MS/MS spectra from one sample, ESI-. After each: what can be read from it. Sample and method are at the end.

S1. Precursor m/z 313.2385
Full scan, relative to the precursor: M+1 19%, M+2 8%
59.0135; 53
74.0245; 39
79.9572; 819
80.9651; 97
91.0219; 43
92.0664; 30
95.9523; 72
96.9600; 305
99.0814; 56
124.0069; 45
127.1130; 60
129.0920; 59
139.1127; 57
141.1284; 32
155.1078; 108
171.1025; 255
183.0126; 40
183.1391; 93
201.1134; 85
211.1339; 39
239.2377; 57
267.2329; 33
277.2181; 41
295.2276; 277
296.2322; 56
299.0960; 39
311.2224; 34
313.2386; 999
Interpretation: Ion formula C18H33O4-; adduct and structure open. RT 212 s. Energy setting: 77.

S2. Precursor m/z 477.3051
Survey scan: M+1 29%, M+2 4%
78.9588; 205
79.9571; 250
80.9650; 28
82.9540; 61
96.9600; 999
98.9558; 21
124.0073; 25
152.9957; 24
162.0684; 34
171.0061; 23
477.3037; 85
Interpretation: [M-H]- of C28H46O4S; probably CC(C)C(C)C=CC(C)C1CCC2C3CC=C4CC(OS(=O)(=O)O)CCC4(C)C3CCC12C or a near isomer. Likely class: Steroids and steroid derivatives. RT 213 s. Energy setting: 77.
Possible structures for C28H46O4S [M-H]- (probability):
32% CC(C)C(C)C=CC(C)C1CCC2C3CC=C4CC(OS(=O)(=O)O)CCC4(C)C3CCC12C
4% C=CC(C)CCCC(C)C1CCC2C3CC=C4CC(OS(=O)(=O)O)CCC4(C)C3CCC12C
64% none of these
Annotated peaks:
m/z 477.3037 precursor
m/z 96.9600 HO4S-

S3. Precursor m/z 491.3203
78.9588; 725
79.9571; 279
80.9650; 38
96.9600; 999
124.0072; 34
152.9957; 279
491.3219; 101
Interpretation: [M-H]- of C29H48O4S; probably CCC(C=CC(C)C1CCC2C3CC=C4CC(OS(=O)(=O)O)CCC4(C)C3CCC12C)C(C)C or a near isomer. Likely class: Steroids and steroid derivatives. The spectrum may be mixed. RT 213 s. Energy setting: 77.
Possible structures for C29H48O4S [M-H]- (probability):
21% CCC(C=CC(C)C1CCC2C3CC=C4CC(OS(=O)(=O)O)CCC4(C)C3CCC12C)C(C)C
4% Hymenosulfate, CC(=CC(C)C1CCC2C3CC=C4CC(OS(=O)(=O)O)CCC4(C)C3CCC12C)C(C)C(C)C
75% none of these
Annotated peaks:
m/z 491.3219 precursor
m/z 96.9600 HO4S-

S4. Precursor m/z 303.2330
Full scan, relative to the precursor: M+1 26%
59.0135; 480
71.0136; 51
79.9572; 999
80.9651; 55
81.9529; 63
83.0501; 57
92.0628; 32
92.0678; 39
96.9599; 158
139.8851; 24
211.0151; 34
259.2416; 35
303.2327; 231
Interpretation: Tentative composition C20H31O2-. Much of the strong signal is not assigned to this ion. RT 216 s. Energy setting: 77.

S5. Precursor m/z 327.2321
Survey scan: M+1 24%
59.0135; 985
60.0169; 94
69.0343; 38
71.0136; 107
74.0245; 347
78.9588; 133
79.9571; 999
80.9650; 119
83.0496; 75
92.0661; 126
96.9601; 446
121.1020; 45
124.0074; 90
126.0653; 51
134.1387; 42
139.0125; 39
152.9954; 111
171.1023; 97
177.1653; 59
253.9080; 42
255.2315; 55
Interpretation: Tentative composition C22H31O2-. Much of the strong signal is not assigned to this ion. RT 216 s. Energy setting: 77.

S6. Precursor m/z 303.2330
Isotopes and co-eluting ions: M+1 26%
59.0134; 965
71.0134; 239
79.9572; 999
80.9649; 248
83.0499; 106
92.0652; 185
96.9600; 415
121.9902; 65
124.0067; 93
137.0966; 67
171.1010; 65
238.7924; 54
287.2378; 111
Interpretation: Tentative composition C20H31O2-. Much of the strong signal is not assigned to this ion. RT 216 s. Energy setting: 77.

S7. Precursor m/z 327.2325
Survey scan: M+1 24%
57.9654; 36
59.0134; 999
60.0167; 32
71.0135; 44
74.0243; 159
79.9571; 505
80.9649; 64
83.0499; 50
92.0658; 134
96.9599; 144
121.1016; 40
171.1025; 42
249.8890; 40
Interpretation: A weak lead: FA 22:6, C22H32O2, [M-H]-. RT 216 s. Energy setting: 77.
Annotated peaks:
m/z 83.0499 C5H7O-
m/z 71.0135 C3H3O2-
m/z 59.0134 C2H3O2-

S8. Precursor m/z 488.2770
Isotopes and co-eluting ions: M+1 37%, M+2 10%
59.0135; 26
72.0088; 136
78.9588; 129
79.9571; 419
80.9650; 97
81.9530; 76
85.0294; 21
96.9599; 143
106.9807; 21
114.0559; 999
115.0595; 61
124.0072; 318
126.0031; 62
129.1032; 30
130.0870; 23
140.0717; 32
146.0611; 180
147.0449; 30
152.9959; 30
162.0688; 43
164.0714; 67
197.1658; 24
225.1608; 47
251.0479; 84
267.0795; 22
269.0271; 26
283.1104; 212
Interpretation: Fragments with one fitting formula: 114.0559 C5H8NO2-, 72.0088 C2H2NO2-. No formula scored well. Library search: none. RT 217 s. Energy setting: 77.

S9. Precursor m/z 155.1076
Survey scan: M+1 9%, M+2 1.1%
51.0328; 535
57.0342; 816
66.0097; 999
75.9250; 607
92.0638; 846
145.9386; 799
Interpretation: C9H15O2-; most likely C9H16O2 as [M-H]-. No structure assigned. RT 219 s. Energy setting: 77.

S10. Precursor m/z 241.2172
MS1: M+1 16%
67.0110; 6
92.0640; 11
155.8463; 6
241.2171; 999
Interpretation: C15H29O2-; most likely C15H30O2 as [M-H]-. No structure assigned. RT 220 s. Energy setting: 77.

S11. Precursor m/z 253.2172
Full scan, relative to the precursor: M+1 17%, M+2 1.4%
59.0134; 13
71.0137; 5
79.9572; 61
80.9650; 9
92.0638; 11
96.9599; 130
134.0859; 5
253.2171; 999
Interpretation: Ion formula C16H29O2-; adduct and structure open. RT 220 s. Energy setting: 77.

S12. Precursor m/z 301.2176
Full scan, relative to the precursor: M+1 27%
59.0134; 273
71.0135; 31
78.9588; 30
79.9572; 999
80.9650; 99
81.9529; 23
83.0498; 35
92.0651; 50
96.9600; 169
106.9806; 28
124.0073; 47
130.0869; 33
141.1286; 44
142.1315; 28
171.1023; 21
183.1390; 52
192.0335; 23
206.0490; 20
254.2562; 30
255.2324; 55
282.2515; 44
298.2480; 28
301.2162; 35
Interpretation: Tentative composition C20H29O2-. RT 220 s. Energy setting: 77.

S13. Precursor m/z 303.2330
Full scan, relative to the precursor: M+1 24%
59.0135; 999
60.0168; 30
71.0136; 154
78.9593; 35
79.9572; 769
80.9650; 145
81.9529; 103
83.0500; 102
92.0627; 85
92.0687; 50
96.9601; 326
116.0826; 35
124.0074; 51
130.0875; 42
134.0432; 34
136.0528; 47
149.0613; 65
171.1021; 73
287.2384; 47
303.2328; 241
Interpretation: Likely the lipid FA 20:4 (C20H32O2, [M-H]-). RT 220 s. Energy setting: 77.

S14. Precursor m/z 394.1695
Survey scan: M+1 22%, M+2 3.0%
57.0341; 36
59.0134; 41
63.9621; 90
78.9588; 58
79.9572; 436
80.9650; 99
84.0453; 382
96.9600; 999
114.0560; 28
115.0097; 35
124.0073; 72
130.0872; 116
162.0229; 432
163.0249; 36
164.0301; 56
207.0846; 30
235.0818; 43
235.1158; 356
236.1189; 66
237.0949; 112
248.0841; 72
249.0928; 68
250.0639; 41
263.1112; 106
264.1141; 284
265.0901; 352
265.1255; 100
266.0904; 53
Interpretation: Ranked ion formulas (unconfirmed): C20H28NO5S- 0.67. If right, neutral C20H29NO5S, [M-H]-. Under C20H28NO5S-: fragment formulas: 265.1255 C15H21O2S-, 265.0901 C14H17O3S-, 263.1112 C15H19O2S-, 249.0928 C17H13O2-, 237.0949 C13H17O2S-, 235.1158 C14H19OS-, 162.0229 C5H8NO3S-, 130.0872 C6H12NO2-, 124.0073 C2H6NO3S-, 96.9600 HO4S-, 84.0453 C4H6NO-, 80.9650 HO3S-, 59.0134 C2H3O2-. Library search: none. RT 220 s. Energy setting: 77.

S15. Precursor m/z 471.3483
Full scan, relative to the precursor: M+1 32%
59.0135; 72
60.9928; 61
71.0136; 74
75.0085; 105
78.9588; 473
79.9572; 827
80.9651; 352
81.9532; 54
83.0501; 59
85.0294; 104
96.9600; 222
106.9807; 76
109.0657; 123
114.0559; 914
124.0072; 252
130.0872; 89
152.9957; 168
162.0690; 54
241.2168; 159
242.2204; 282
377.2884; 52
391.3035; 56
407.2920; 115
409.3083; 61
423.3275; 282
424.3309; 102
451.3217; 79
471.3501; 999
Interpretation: C30H47O4-; most likely C30H48O4 as [M-H]-. No structure assigned. Much of the strong signal is not assigned to this ion. RT 221 s. Energy setting: 77.

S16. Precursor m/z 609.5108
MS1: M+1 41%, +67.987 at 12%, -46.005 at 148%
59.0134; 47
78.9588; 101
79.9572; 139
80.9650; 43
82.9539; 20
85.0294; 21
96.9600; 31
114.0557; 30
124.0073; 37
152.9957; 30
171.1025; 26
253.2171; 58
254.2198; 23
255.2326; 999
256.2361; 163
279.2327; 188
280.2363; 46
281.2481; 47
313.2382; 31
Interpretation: Tentative composition C37H69O6-. RT 222 s. Energy setting: 77.
Annotated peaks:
m/z 281.2481 C18H33O2-
m/z 279.2327 C18H31O2-
m/z 255.2326 C16H31O2-
m/z 253.2171 C16H29O2-
m/z 59.0134 C2H3O2-

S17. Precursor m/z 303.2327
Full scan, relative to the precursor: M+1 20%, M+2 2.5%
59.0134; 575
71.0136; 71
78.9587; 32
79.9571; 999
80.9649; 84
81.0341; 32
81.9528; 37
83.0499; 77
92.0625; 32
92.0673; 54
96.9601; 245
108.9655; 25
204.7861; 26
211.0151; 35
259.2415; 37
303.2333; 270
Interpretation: Tentative composition C20H31O2-. Much of the strong signal is not assigned to this ion. RT 224 s. Energy setting: 77.

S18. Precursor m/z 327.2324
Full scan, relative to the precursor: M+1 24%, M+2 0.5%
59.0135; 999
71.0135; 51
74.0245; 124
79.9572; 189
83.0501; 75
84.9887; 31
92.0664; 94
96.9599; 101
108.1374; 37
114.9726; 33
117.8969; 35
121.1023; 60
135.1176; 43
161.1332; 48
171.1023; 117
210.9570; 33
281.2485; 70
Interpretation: A weak lead: FA 22:6, C22H32O2, [M-H]-. RT 225 s. Energy setting: 77.
Annotated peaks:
m/z 161.1332 C12H17-
m/z 135.1176 C10H15-
m/z 121.1023 C9H13-
m/z 83.0501 C5H7O-
m/z 71.0135 C3H3O2-
m/z 59.0135 C2H3O2-

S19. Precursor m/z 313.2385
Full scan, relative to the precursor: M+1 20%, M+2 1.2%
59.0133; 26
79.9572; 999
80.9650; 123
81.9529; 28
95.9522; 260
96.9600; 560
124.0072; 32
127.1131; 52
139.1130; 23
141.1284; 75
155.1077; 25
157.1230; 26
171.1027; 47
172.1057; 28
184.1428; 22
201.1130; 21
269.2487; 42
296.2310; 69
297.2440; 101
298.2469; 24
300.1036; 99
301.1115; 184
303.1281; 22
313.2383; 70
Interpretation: Tentative composition C18H33O4-. Much of the strong signal is not assigned to this ion. RT 225 s. Energy setting: 77.

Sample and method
Species named by the depositors: Mus musculus
MS platform: Thermo Q Exactive Orbitrap
Preparation in this study: Stool homogenized in 50% acetonitrile, extracted with cold methanol containing labelled internal standards; 10 uL injected on HILIC (ZIC-pHILIC) LC-MS, Q Exactive Orbitrap, full scan with polarity switching, 85-1275 m/z; IDEOM processing.
Sample: chromatography: HILIC; Merck SeQuant ZIC-pHILIC (150 x 2.1mm,5um); material: Feces
Title: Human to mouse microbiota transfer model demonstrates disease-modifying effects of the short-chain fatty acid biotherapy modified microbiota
